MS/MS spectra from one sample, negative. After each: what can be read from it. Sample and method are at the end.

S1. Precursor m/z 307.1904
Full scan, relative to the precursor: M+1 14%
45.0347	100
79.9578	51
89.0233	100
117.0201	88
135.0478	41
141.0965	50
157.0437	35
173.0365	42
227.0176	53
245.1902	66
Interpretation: Ion formula probably C18H27O4-. A better scan would help confirm this. RT = 61 s Energy setting: 30.
Peak formulas, by exact mass: 245.1902 C17H25O- (loss of CH2O3); 117.0201 C4H5O4- (loss of C14H22); 89.0233 C3H5O3-; 45.0347 C2H5O-

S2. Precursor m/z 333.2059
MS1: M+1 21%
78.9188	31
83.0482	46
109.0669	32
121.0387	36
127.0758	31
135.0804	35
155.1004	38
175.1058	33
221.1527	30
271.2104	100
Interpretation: Ion formula probably C20H29O4-. Much of the strong signal is not assigned to this ion. RT = 61 s Energy setting: 30.

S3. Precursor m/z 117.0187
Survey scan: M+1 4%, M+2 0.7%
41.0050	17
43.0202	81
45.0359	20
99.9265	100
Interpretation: Ion C4H5O4-, likely [M-H]- of C4H6O4; structure open. RT = 62 s Energy setting: 30.
Ranked candidates for C4H6O4 [M-H]-: 2-ethoxy-2-oxoacetic acid, CCOC(=O)C(=O)O, p=36%; other, p=64%
Peak formulas, by exact mass: 45.0359 C2H5O- (loss of C2O3); 43.0202 C2H3O- (loss of C2H2O3); 41.0050 C2HO- (loss of C2H4O3)

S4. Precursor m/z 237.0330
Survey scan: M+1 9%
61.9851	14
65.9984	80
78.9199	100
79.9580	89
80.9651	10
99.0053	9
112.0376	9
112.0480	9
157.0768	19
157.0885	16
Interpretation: Likely inorganic or metal-containing ion. RT = 62 s Energy setting: 30.

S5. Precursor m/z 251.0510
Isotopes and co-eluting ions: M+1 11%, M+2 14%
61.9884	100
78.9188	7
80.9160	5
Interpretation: Ion formula probably C7H11N2O8-. RT = 62 s Energy setting: 30.

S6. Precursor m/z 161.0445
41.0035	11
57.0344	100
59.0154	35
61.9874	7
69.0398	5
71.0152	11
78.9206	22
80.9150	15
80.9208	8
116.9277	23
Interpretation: Ion C6H9O5-, likely [M-H]- of C6H10O5; structure open. A better scan would help confirm this. RT = 63 s Energy setting: 30.
Ranked candidates for C6H10O5 [M-H]-: 5,6-dihydroxy-2-oxohexanoic acid, O=C(O)C(=O)CCC(O)CO, p=7%; 1,6-anhydro-b-glucose, OC1C2COC(O2)C(O)C1O, p=3%; 3-hydroxy-5-(hydroxymethyl)oxolane-3-carboxylic acid, O=C(O)C1(O)COC(CO)C1, p=3%; other, p=87%
Peak formulas, by exact mass: 71.0152 C3H3O2- (loss of C3H6O3); 59.0154 C2H3O2- (loss of C4H6O3); 57.0344 C3H5O- (loss of C3H4O4); 41.0035 C2HO- (loss of C4H8O4)

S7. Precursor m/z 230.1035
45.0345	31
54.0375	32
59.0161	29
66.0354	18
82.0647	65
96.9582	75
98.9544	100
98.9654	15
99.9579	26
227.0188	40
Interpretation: Composition C10H16NO5-; not identified further. A better scan would help confirm this. Much of the strong signal is not assigned to this ion. The spectrum may be mixed. RT = 63 s Energy setting: 30.

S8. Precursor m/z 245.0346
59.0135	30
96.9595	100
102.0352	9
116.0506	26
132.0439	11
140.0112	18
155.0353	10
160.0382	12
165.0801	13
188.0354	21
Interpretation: Ion formula probably C6H13O8S-. Another ion of the same compound would help confirm this. RT = 63 s Energy setting: 30.
Peak formulas, by exact mass: 96.9595 HO4S- (loss of C6H12O4); 59.0135 C2H3O2- (loss of C4H10O6S)

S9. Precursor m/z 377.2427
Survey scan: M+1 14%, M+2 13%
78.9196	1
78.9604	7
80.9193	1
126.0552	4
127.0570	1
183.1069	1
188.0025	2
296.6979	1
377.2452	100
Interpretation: Composition C19H38O5P-; not identified further. A better scan would help confirm this. RT = 63 s Energy setting: 30.

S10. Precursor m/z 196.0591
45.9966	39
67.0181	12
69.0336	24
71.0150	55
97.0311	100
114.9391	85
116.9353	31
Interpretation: Ion C9H10NO4-, likely [M-H]- of C9H11NO4; structure open. A better scan would help confirm this. RT = 63 s Energy setting: 30.
Peak formulas, by exact mass: 97.0311 C5H5O2- (loss of C4H5NO2); 71.0150 C3H3O2- (loss of C6H7NO2); 69.0336 C4H5O- (loss of C5H5NO3); 67.0181 C4H3O- (loss of C5H7NO3)

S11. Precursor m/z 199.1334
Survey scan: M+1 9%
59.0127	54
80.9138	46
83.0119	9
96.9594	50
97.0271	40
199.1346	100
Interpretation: Ion formula probably C11H19O3-. RT = 63 s Energy setting: 30.

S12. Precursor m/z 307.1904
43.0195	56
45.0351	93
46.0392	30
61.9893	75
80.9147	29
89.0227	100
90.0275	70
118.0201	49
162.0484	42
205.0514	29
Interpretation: Ion formula probably C18H27O4-. A better scan would help confirm this. Much of the strong signal is not assigned to this ion. The spectrum may be mixed. RT = 63 s Energy setting: 30.

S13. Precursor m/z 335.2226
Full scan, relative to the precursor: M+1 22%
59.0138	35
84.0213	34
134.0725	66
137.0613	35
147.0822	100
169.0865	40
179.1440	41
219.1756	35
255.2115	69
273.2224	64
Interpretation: Ion C20H31O4-, likely [M-H]- of C20H32O4; structure open. RT = 63 s Energy setting: 30.
Peak formulas, by exact mass: 273.2224 C19H29O- (loss of CH2O3); 255.2115 C19H27- (loss of CH4O4); 219.1756 C15H23O- (loss of C5H8O3); 179.1440 C12H19O- (loss of C8H12O3); 169.0865 C9H13O3- (loss of C11H18O); 147.0822 C10H11O- (loss of C10H20O3); 137.0613 C8H9O2- (loss of C12H22O2); 59.0138 C2H3O2-

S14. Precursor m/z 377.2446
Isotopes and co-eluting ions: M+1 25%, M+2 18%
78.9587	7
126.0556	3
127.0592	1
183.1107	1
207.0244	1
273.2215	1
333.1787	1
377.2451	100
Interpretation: Ion C19H38O5P-, likely [M-H]- of C19H39O5P; structure open. A better scan would help confirm this. RT = 63 s Energy setting: 30.
Ranked candidates for C19H39O5P [M-H]-: CCCCCCCCCCCCCCCCOCC1COP(=O)(O)O1, p=11%; other, p=89%
Peak formulas, by exact mass: 377.2451 C19H38O5P- (precursor); 273.2215 C19H29O- (loss of H9O4P); 78.9587 O3P-

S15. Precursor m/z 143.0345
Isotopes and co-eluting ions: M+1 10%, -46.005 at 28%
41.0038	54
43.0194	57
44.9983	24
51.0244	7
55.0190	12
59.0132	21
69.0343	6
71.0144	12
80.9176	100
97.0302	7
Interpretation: Composition C6H7O4-; not identified further. RT = 64 s Energy setting: 30.
Peak formulas, by exact mass: 97.0302 C5H5O2- (loss of CH2O2); 71.0144 C3H3O2- (loss of C3H4O2); 69.0343 C4H5O- (loss of C2H2O3); 59.0132 C2H3O2- (loss of C4H4O2); 55.0190 C3H3O- (loss of C3H4O3); 51.0244 C4H3- (loss of C2H4O4); 44.9983 CHO2- (loss of C5H6O2); 43.0194 C2H3O- (loss of C4H4O3); 41.0038 C2HO- (loss of C4H6O3)

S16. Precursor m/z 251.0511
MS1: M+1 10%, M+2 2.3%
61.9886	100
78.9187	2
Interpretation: Ion formula probably C7H11N2O8-. RT = 64 s Energy setting: 30.

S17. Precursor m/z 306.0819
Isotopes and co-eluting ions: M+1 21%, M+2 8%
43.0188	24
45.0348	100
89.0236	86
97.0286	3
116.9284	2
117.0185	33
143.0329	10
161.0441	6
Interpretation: Ion formula probably C11H16NO9-. RT = 64 s Energy setting: 30.
Peak formulas, by exact mass: 161.0441 C6H9O5- (loss of C5H7NO4); 117.0185 C4H5O4- (loss of C7H11NO5); 89.0236 C3H5O3-; 45.0348 C2H5O-; 43.0188 C2H3O-

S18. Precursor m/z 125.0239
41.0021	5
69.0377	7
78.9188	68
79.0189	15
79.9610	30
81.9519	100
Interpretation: Ion formula probably C6H5O3-. Much of the strong signal is not assigned to this ion. The spectrum may be mixed. RT = 65 s Energy setting: 30.

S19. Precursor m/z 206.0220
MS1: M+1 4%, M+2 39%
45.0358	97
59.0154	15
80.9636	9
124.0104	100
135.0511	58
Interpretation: Ion formula probably C7H9ClNO4-. Another ion of the same compound would help confirm this. Much of the strong signal is not assigned to this ion. RT = 65 s Energy setting: 30.

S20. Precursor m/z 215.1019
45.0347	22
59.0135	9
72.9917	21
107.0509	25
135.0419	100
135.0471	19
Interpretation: Ion formula probably C9H15N2O4-. RT = 65 s Energy setting: 30.
Peak formulas, by exact mass: 135.0471 C8H7O2- (loss of CH8N2O2); 135.0419 C3H7N2O4- (loss of C6H8); 107.0509 C7H7O- (loss of C2H8N2O3); 72.9917 C2HO3- (loss of C7H14N2O); 59.0135 C2H3O2- (loss of C7H12N2O2); 45.0347 C2H5O- (loss of C7H10N2O3)

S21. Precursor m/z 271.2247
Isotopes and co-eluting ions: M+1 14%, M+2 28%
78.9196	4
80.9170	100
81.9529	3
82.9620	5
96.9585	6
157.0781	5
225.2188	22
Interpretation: Ion formula probably C16H31O3-. Much of the strong signal is not assigned to this ion. RT = 65 s Energy setting: 30.

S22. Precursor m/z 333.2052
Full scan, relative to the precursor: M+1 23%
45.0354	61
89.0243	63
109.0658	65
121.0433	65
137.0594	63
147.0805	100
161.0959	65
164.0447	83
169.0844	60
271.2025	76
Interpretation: Ion formula probably C20H29O4-. RT = 65 s Energy setting: 30.
Peak formulas, by exact mass: 161.0959 C11H13O- (loss of C9H16O3); 147.0805 C10H11O- (loss of C10H18O3); 137.0594 C8H9O2- (loss of C12H20O2); 109.0658 C7H9O-; 89.0243 C3H5O3-; 45.0354 C2H5O-

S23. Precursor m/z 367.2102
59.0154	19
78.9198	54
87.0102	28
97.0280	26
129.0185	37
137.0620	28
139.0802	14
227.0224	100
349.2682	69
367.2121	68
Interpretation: Composition C20H31O6-; not identified further. A better scan would help confirm this. Much of the strong signal is not assigned to this ion. The spectrum may be mixed. RT = 65 s Energy setting: 30.

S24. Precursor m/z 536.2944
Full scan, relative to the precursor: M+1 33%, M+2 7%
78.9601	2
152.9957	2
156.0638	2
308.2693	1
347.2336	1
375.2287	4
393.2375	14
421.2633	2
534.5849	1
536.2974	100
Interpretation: Ion C25H47NO9P-, likely [M-H]- of C25H48NO9P; structure open. RT = 65 s Energy setting: 30.

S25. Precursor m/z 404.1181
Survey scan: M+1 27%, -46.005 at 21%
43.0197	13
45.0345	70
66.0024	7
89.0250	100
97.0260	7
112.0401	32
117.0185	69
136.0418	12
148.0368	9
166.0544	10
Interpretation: Ion formula probably C16H22NO11-. RT = 66 s Energy setting: 30.
Peak formulas, by exact mass: 136.0418 C7H6NO2-; 117.0185 C4H5O4-; 112.0401 C5H6NO2-; 89.0250 C3H5O3-; 45.0345 C2H5O-; 43.0197 C2H3O-

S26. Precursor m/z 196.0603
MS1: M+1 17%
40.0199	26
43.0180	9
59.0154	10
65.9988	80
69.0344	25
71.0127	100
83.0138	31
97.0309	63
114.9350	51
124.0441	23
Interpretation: Ion C9H10NO4-, likely [M-H]- of C9H11NO4; structure open. A better scan would help confirm this. RT = 66 s Energy setting: 30.
Peak formulas, by exact mass: 97.0309 C5H5O2- (loss of C4H5NO2); 83.0138 C4H3O2- (loss of C5H7NO2); 71.0127 C3H3O2- (loss of C6H7NO2); 69.0344 C4H5O- (loss of C5H5NO3); 65.9988 C3NO- (loss of C6H10O3); 59.0154 C2H3O2- (loss of C7H7NO2); 43.0180 C2H3O- (loss of C7H7NO3); 40.0199 C2H2N- (loss of C7H8O4)

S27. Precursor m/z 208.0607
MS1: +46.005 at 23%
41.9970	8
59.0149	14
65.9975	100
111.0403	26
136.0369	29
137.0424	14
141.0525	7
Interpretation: Ion formula probably C10H10NO4-. A better scan would help confirm this. RT = 66 s Energy setting: 30.
Peak formulas, by exact mass: 65.9975 C3NO- (loss of C7H10O3); 59.0149 C2H3O2- (loss of C8H7NO2); 41.9970 CNO- (loss of C9H10O3)

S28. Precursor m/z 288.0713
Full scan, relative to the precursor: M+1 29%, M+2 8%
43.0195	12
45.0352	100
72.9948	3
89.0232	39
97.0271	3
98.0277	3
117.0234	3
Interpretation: Ion formula probably C11H14NO8-. RT = 66 s Energy setting: 30.
Peak formulas, by exact mass: 89.0232 C3H5O3- (loss of C8H9NO5); 45.0352 C2H5O-; 43.0195 C2H3O-

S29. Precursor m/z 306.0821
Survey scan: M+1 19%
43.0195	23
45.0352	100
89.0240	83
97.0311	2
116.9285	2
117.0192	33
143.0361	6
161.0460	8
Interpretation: Ion formula probably C11H16NO9-. RT = 66 s Energy setting: 30.
Peak formulas, by exact mass: 161.0460 C6H9O5- (loss of C5H7NO4); 143.0361 C6H7O4- (loss of C5H9NO5); 117.0192 C4H5O4- (loss of C7H11NO5); 89.0240 C3H5O3-; 45.0352 C2H5O-; 43.0195 C2H3O-

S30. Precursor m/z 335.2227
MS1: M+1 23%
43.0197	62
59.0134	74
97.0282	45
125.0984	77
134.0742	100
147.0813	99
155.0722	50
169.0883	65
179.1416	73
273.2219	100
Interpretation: Ion C20H31O4-, likely [M-H]- of C20H32O4; structure open. RT = 66 s Energy setting: 30.
Peak formulas, by exact mass: 273.2219 C19H29O- (loss of CH2O3); 169.0883 C9H13O3- (loss of C11H18O); 155.0722 C8H11O3- (loss of C12H20O); 147.0813 C10H11O- (loss of C10H20O3); 125.0984 C8H13O-; 97.0282 C5H5O2-; 59.0134 C2H3O2-; 43.0197 C2H3O-

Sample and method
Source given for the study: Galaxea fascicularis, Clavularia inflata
Instrument: ABI Sciex 6600 TripleTOF
Study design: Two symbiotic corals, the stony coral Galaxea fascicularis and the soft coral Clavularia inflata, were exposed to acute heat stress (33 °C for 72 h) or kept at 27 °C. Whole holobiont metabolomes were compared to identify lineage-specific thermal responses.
Material: whole coral holobiont
Method: HILIC, negative mode
Time: 72 h
Treatment: heat stress (33 °C)
This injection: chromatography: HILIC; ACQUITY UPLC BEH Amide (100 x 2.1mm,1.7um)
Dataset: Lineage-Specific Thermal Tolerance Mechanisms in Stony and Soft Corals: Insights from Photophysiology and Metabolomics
